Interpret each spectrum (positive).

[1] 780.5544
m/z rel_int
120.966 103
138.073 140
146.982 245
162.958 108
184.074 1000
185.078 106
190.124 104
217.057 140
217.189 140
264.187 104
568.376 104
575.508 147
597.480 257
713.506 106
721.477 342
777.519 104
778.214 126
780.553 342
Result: Likely the lipid PC 36:5 (C44H78NO8P, [M+H]+). Estimated probability 0.75. Observed at 750 s.
Peak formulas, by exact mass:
- 568.376 C31H55NO6P+
- 575.508 C40H65NO+•
- 721.477 C41H70O8P+ (C3H9N lost)
- 780.553 C44H79NO8P+ (precursor)

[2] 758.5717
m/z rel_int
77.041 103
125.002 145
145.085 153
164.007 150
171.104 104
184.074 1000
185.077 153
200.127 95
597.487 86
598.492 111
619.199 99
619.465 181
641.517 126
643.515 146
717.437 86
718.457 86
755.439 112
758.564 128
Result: Ion C42H81NO8P+, likely [M+H]+ of C42H80NO8P; structure open. Estimated probability 0.75. Observed at 746 s.
Peak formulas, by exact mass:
- 145.085 C7H13O3+
- 171.104 C12H13N+•
- 598.492 C35H69NO4P+ (C7H12O4 lost)
- 641.517 C41H69O5+ (CH12NO3P lost)
- 758.564 C42H81NO8P+ (precursor)

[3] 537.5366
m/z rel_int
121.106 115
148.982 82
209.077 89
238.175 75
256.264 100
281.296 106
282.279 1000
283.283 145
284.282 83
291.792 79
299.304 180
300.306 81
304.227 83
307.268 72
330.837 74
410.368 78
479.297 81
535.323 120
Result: Ion formula probably C34H69N2O2+. Estimated probability 0.58. Observed at 652 s.
Possible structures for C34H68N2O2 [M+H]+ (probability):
- N-[2-(hexadecanoylamino)ethyl]hexadecanamide, CCCCCCCCCCCCCCCC(=O)NCCNC(=O)CCCCCCCCCCCCCCC (0.38)
- not listed (0.62)
Peak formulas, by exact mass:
- 256.264 C16H34NO+
- 281.296 C18H37N2+
- 282.279 C18H36NO+
- 299.304 C18H39N2O+

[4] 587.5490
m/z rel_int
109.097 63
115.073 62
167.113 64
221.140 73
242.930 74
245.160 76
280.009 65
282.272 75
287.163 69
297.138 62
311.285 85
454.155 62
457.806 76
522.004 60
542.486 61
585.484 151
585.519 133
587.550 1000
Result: Ion formula probably C36H72N2NaO2+. Another ion of the same compound would help confirm this. Observed at 663 s.

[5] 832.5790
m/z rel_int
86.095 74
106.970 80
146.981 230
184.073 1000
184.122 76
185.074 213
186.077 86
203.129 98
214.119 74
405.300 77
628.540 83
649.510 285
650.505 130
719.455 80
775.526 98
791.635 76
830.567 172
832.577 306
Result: A weak lead: PC 40:7, C48H82NO8P, [M+H]+. Estimated probability 0.58. Observed at 757 s.
Peak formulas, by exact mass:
- 214.119 C7H21NO4P+
- 405.300 C25H41O4+
- 628.540 C37H75NO4P+
- 775.526 C45H76O8P+ (C3H7N lost)
- 832.577 C48H83NO8P+ (precursor)

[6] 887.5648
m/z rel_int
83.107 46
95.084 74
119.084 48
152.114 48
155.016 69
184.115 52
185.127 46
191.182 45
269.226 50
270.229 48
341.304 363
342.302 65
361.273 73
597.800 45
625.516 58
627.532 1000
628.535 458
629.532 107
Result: Ion C47H84O13P+, likely [M+H]+ of C47H83O13P; structure open. Likely class: Glycerophospholipids. This scan alone may not settle the call. Estimated probability 0.77. Observed at 796 s.
Peak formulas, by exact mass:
- 269.226 C20H29+
- 341.304 C21H41O3+
- 361.273 C23H37O3+
- 627.532 C41H71O4+

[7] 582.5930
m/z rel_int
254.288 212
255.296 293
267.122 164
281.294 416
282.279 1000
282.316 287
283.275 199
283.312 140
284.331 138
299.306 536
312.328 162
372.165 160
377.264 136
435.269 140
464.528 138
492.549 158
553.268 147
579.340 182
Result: Ion formula probably C36H76N3O2+. Another ion of the same compound would help confirm this. Observed at 655 s.

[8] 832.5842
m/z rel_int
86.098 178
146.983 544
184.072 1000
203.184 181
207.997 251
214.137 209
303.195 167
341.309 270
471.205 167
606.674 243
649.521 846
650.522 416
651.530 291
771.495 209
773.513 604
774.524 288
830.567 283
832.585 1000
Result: Ion formula probably C46H84NNaO8P+. Likely class: Glycerophospholipids. Estimated probability 0.58. Observed at 709 s.
Peak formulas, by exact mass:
- 146.983 C4H4O4P+
- 207.997 C3H8NNaO6P+
- 303.195 C19H27O3+
- 341.309 C24H39N+•
- 649.521 C43H69O4+ (C3H15NNaO4P lost)
- 773.513 C43H75NaO8P+ (C3H9N lost)
- 832.585 C46H84NNaO8P+ (precursor)

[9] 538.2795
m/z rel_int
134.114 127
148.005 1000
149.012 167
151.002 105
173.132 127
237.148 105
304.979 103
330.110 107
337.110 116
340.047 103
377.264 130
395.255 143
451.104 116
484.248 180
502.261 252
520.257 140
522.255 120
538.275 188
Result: Ion C26H45NNaO7S+, likely [M+Na]+ of C26H45NO7S; structure open. Estimated probability 0.76. Observed at 261 s.
Peak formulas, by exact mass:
- 148.005 C2H7NNaO3S+
- 173.132 C13H17+
- 237.148 C14H21O3+
- 337.110 C15H22NaO5S+
- 340.047 C12H15NNaO7S+ (C14H30 lost)
- 377.264 C21H38NaO4+ (C5H7NO3S lost)
- 538.275 C26H45NNaO7S+ (precursor)

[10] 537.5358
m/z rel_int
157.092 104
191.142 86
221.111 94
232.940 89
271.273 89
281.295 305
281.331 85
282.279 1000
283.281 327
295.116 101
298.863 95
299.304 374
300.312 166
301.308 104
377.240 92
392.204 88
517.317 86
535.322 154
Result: Ion formula probably C34H69N2O2+. Likely class: Fatty Acyls. Estimated probability 0.82. Observed at 656 s.
Possible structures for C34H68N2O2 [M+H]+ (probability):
- N-[2-(hexadecanoylamino)ethyl]hexadecanamide, CCCCCCCCCCCCCCCC(=O)NCCNC(=O)CCCCCCCCCCCCCCC (0.29)
- 2-hexyl-N-[2-(2-hexyldecanoylamino)ethyl]decanamide, CCCCCCCCC(CCCCCC)C(=O)NCCNC(=O)C(CCCCCC)CCCCCCCC (0.04)
- not listed (0.67)
Peak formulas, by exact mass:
- 271.273 C16H35N2O+
- 281.295 C18H37N2+
- 282.279 C18H36NO+
- 299.304 C18H39N2O+

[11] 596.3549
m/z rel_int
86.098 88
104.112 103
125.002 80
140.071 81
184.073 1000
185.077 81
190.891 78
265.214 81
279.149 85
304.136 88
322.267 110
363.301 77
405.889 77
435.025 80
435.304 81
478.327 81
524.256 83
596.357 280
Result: Likely the lipid PC 20:1;O2 (C28H54NO10P, [M+H]+). Estimated probability 0.72. Observed at 421 s.
Peak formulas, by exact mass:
- 140.071 C7H10NO2+
- 363.301 C20H44O3P+
- 435.304 C26H44O3P+ (C2H11NO7 lost)
- 478.327 C24H49NO6P+ (C4H6O4 lost)
- 596.357 C28H55NO10P+ (precursor)

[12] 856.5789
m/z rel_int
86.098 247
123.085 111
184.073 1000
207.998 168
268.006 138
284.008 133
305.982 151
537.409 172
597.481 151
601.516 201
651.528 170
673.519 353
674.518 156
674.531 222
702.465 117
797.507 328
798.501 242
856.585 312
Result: Ion formula probably C48H84NNaO8P+. This spectrum alone may not be enough to confirm it. Estimated probability 0.52. Observed at 560 s.
Peak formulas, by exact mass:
- 207.998 C3H8NNaO6P+
- 537.409 C32H58O4P+
- 702.465 C41H67O7P+•
- 797.507 C45H75NaO8P+ (C3H9N lost)
- 798.501 C44H74NNaO8P+ (C4H10 lost)
- 856.585 C48H84NNaO8P+ (precursor)

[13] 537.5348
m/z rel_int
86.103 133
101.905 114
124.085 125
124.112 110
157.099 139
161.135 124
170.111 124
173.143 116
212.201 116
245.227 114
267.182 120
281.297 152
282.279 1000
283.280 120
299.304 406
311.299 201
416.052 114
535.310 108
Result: Ion C34H69N2O2+, likely [M+H]+ of C34H68N2O2; structure open. Observed at 651 s.

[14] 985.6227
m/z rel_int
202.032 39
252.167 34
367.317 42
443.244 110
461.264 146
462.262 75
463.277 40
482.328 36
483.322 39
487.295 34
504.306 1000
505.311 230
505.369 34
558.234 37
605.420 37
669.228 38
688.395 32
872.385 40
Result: A weak lead: LPE 18:0, C23H48NO7P, [2M+Na]+. Another ion of the same compound would help confirm this. Estimated probability 0.55. Observed at 446 s.
Peak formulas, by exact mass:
- 367.317 C21H44NaO3+

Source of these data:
Organism or sample type: Mus musculus
MS platform: maXis
Sex: female
Genotype: specific pathogen free
Extract: ethanol-water (9:1)
Method: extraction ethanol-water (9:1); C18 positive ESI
Health: healthy
Dataset: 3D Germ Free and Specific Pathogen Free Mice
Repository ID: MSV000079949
